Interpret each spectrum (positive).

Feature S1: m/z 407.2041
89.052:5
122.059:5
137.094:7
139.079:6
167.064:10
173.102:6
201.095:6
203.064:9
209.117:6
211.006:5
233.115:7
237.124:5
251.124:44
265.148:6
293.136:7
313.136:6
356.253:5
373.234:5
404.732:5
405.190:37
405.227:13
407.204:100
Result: Ion formula probably C22H31O7+. A better scan would help confirm this. It comes off at 188 s.

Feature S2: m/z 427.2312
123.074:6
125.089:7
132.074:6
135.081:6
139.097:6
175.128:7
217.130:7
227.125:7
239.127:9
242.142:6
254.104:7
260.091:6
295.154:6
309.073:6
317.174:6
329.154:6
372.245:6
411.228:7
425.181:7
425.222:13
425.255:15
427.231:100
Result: Ion formula probably C20H36NaO8+. This ion alone may not settle the call. It comes off at 201 s.

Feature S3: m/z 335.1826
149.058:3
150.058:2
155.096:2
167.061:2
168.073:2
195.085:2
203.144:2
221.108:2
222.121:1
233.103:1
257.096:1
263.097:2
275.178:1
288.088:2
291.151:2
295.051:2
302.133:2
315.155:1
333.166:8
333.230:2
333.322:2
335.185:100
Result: Ion formula probably C17H28NaO5+. This ion alone may not settle the call. It comes off at 193 s.

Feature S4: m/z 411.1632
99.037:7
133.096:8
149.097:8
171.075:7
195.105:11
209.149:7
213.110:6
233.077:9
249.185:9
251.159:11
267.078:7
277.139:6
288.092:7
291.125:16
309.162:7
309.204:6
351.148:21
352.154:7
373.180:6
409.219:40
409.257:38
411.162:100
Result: Ion formula probably C18H28NaO9+. A better scan would help confirm this. It comes off at 196 s.

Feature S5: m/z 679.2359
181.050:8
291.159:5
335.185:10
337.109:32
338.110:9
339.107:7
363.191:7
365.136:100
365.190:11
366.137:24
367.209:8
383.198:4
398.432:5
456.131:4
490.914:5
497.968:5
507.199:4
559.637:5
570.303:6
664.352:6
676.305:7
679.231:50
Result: Ion formula probably C34H40NaO13+. This ion alone may not settle the call. Confidence 0.75. It comes off at 186 s.

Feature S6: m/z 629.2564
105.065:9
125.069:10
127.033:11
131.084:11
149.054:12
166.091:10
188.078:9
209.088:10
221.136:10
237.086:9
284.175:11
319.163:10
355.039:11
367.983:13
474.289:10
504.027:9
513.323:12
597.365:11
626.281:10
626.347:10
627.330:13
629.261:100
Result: Ion formula probably C33H41O12+. A better scan would help confirm this. It comes off at 190 s.

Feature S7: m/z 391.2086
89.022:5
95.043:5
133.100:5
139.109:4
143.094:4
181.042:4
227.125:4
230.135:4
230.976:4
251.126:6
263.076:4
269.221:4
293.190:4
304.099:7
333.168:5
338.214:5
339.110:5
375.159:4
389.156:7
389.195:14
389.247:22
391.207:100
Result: Ion formula probably C20H32NaO6+. A better scan would help confirm this. It comes off at 187 s.

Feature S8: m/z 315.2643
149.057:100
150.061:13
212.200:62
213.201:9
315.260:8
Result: Composition C17H35N2O3+; not identified further. A better scan would help confirm this. Much of the strong signal is not assigned to this ion. It comes off at 197 s.

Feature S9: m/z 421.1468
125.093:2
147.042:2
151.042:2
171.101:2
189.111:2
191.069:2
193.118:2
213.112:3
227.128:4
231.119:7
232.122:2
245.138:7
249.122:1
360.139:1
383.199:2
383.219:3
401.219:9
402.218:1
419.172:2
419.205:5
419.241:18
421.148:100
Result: Composition C19H26NaO9+; not identified further. This ion alone may not settle the call. It comes off at 199 s.

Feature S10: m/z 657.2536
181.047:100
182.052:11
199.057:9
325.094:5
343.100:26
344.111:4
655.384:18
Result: C34H41O13+; most likely C34H40O13 as [M+H]+. No structure assigned. Confidence 0.79. It comes off at 186 s.
Chance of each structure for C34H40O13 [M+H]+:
COc1cc(C(=O)OCC2OC(OC(CCc3ccc(O)cc3)CC(=O)CCc3ccc(O)cc3)C(O)C(O)C2O)cc(OC)c1O (in silico), p=12%
none of these, p=88%

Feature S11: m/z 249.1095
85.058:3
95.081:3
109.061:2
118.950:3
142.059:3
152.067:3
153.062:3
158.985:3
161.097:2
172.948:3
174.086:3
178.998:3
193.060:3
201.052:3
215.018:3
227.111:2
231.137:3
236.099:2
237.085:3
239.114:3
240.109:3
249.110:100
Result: Ion formula probably C14H17O4+. A better scan would help confirm this. It comes off at 187 s.

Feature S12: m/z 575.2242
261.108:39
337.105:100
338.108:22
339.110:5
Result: Ion formula probably C31H36NaO9+. Confidence 0.60. It comes off at 201 s.

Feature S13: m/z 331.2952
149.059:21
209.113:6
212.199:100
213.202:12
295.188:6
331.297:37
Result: C18H39N2O3+; most likely C18H39N2O3 as [M]+. No structure assigned. Class: Fatty Acyls. A better scan would help confirm this. Confidence 0.82. It comes off at 195 s.
Chance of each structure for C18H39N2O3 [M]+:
CCCCCCCCCC(=O)NCCC[N+](C)(C)CC(O)CO, p=46%
none of these, p=54%

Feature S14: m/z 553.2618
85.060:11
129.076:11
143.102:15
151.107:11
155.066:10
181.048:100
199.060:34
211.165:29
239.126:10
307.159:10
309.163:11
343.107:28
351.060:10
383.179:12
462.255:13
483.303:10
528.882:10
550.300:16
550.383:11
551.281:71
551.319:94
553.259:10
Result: Ion formula probably C28H41O11+. A better scan would help confirm this. Much of the strong signal is not assigned to this ion. It comes off at 192 s.

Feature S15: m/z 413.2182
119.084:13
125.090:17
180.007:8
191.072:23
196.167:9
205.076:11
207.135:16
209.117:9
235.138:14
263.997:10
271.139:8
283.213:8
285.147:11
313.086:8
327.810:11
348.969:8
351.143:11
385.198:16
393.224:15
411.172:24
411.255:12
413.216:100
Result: Ion formula probably C19H34NaO8+. This ion alone may not settle the call. It comes off at 195 s.

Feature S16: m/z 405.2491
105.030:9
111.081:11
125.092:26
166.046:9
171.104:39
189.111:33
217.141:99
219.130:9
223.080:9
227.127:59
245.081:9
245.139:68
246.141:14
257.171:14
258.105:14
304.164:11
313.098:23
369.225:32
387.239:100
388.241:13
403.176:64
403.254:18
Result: Precursor loses H2O to 387.239, 2 H2O to 369.225. Ion formula probably C20H37O8+. It comes off at 202 s.

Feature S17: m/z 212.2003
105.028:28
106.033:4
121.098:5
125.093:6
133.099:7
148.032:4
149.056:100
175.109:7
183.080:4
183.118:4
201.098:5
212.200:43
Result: Ion formula probably C13H26NO+. Possibly formed in the source. Much of the strong signal is not assigned to this ion. It comes off at 195 s.

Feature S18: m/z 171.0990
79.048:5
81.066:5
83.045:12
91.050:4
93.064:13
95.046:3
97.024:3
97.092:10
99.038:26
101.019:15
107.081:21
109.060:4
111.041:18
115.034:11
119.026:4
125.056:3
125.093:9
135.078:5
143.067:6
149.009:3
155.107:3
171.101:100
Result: Precursor loses C2H4 to 143.067, 2 H2O to 135.078, CH2O2 to 125.093, C2H6O to 125.056. It comes off at 204 s.

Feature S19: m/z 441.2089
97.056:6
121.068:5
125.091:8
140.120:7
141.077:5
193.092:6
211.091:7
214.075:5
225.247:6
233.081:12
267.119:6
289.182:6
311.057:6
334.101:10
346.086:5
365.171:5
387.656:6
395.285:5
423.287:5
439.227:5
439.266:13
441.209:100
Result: Composition C20H34NaO9+; not identified further. A better scan would help confirm this. It comes off at 199 s.

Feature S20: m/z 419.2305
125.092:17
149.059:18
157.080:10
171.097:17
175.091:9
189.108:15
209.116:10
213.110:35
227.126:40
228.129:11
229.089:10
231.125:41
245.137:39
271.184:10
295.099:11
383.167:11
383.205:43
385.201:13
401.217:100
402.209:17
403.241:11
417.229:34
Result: Precursor loses H2O to 401.217. Ion formula probably C20H35O9+. It comes off at 200 s.

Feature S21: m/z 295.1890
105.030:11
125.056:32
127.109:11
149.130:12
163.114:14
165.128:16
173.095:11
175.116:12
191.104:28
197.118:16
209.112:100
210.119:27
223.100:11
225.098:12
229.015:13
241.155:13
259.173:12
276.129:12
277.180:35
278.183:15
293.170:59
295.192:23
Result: Precursor loses H2O to 277.180, 3 H2O to 241.155, C6H10O4 to 149.130. Composition C17H27O4+; not identified further. A better scan would help confirm this. Much of the strong signal is not assigned to this ion. It comes off at 195 s.

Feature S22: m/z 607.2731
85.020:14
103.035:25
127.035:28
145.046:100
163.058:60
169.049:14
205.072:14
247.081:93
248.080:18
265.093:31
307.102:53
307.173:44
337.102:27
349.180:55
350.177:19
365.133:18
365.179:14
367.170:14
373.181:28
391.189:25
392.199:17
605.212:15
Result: C31H43O12+; most likely C31H42O12 as [M+H]+. No structure assigned. A better scan would help confirm this. Confidence 0.88. It comes off at 189 s.

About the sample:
Sample origin: Homo sapiens
MS platform: maXis
Material: skin
Clinical group: healthy
Study: DrugMetabolism
Accession: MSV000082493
